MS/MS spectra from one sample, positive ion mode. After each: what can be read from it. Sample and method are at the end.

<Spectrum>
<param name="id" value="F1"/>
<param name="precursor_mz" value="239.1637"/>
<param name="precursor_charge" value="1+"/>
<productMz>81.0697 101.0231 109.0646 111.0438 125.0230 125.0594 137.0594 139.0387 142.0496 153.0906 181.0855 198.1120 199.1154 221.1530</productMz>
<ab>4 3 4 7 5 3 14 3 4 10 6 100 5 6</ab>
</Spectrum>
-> Composition C14H23O3+; not identified further. Some main peaks are unassigned, so the spectrum may be mixed. tR 363 s.

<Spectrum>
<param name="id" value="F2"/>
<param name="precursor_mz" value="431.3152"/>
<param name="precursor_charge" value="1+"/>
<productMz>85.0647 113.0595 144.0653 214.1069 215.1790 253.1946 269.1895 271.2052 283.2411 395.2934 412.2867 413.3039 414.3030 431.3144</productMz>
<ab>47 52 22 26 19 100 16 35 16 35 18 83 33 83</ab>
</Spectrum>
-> Ion C27H43O4+, likely [M+H]+ of C27H42O4; structure open. tR 364 s.
Assigned peaks: 431.3144: C27H43O4+ precursor; 413.3039: C27H41O3+ (loss of H2O); 395.2934: C27H39O2+ (loss of 2 H2O); 283.2411: C21H31+; 271.2052: C19H27O+; 269.1895: C19H25O+; 253.1946: C19H25+; 215.1790: C16H23+; 113.0595: C6H9O2+; 85.0647: C5H9O+

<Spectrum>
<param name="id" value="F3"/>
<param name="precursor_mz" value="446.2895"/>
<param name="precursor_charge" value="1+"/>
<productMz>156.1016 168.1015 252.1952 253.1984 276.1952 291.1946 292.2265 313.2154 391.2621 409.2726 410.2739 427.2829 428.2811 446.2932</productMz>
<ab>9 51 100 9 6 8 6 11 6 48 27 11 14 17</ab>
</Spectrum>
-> Best ion formula, uncertain: C26H40NO5+. tR 363 s.
Assigned peaks: 446.2932: C26H40NO5+ precursor; 313.2154: C21H29O2+; 292.2265: C18H30NO2+; 291.1946: C18H27O3+; 276.1952: C17H26NO2+; 252.1952: C15H26NO2+; 168.1015: C9H14NO2+; 156.1016: C8H14NO2+

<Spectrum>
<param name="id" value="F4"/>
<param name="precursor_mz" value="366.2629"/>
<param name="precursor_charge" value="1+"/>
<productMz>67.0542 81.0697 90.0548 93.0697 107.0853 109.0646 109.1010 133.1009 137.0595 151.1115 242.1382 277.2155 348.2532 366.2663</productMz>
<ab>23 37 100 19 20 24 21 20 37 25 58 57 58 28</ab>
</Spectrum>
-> A weak lead: FA 18:3;O amide of alanine, C21H35NO4, [M+H]+. tR 365 s.
Assigned peaks: 366.2663: C21H36NO4+ precursor; 348.2532: C21H34NO3+ (loss of H2O); 277.2155: C18H29O2+ (loss of C3H7NO2); 242.1382: C12H20NO4+; 151.1115: C10H15O+; 137.0595: C8H9O2+; 133.1009: C10H13+; 109.1010: C8H13+; 109.0646: C7H9O+; 107.0853: C8H11+; 93.0697: C7H9+; 90.0548: C3H8NO2+; 81.0697: C6H9+; 67.0542: C5H7+

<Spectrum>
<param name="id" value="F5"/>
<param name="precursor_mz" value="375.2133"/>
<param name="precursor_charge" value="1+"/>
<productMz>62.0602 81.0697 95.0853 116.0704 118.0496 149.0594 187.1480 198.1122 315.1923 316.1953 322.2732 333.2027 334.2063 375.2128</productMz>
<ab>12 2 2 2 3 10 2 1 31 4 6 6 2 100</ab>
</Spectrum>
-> Ion C20H32NaO5+, likely [M+Na]+ of C20H32O5; structure open. tR 365 s.
Assigned peaks: 375.2128: C20H32NaO5+ precursor; 333.2027: C18H30NaO4+ (loss of C2H2O); 315.1923: C18H28NaO3+ (loss of C2H4O2); 187.1480: C14H19+; 149.0594: C9H9O2+; 95.0853: C7H11+; 81.0697: C6H9+

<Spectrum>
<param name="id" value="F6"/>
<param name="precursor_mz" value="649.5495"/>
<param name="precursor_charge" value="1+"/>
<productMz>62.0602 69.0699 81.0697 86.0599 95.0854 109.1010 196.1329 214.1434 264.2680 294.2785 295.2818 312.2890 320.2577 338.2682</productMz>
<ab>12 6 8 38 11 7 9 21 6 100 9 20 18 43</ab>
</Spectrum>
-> Candidate ion formulas, none certain: C39H73N2O5+ 0.67. Under C39H73N2O5+: fragment formulas: 338.2682 C20H36NO3+, 320.2577 C20H34NO2+, 312.2890 C19H38NO2+, 294.2785 C19H36NO+, 264.2680 C18H34N+, 214.1434 C11H20NO3+, 196.1329 C11H18NO2+, 109.1010 C8H13+, 95.0854 C7H11+, 86.0599 C4H8NO+, 81.0697 C6H9+, 69.0699 C5H9+, 62.0602 C2H8NO+. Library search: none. tR 364 s.

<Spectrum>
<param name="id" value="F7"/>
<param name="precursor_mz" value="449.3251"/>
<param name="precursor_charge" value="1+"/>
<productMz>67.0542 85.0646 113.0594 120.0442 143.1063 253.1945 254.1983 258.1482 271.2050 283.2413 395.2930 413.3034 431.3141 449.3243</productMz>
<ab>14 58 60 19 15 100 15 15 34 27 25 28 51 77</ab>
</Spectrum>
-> Best ion formula, uncertain: C27H45O5+. tR 362 s.
Assigned peaks: 449.3243: C27H45O5+ precursor; 431.3141: C27H43O4+ (loss of H2O); 413.3034: C27H41O3+ (loss of 2 H2O); 395.2930: C27H39O2+ (loss of 3 H2O); 283.2413: C21H31+; 271.2050: C19H27O+; 143.1063: C8H15O2+; 113.0594: C6H9O2+; 85.0646: C5H9O+; 67.0542: C5H7+

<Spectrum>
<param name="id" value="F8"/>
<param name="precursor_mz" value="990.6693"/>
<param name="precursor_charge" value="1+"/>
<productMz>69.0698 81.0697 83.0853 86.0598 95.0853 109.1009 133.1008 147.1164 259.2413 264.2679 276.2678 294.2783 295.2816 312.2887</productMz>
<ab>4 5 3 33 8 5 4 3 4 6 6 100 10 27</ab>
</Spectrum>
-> By mass alone: 95.0853 C7H11+, 86.0598 C4H8NO+, 81.0697 C6H9+. No confident formula. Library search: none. tR 363 s.

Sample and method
Organism or sample type: Alternaria
MS platform: Q Exactive
Method: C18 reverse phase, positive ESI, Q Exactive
Time: 3 weeks
Extract: ethyl acetate
Material: fungal culture extract
Title: Chemical and Genetic Fungal Diversity
